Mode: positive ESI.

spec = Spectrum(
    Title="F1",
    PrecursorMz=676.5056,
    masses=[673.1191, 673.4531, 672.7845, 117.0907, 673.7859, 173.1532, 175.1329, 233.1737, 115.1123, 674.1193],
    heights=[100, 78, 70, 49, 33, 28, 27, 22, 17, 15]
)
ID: Fragments with one fitting formula: 173.1532 C10H21O2+, 117.0907 C6H13O2+. Retention 9.0 min.

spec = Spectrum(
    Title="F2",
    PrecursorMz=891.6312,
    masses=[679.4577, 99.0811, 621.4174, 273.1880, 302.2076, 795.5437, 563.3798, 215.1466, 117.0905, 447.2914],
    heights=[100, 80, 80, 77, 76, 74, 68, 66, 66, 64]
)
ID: No confident match or formula. Retention 9.0 min.

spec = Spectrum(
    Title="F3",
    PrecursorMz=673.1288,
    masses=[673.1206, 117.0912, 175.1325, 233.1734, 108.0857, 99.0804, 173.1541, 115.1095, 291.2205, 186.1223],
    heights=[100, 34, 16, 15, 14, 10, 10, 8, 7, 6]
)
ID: Fragments with one fitting formula: 173.1541 C10H21O2+, 117.0912 C6H13O2+, 99.0804 C6H11O+. Retention 9.0 min.
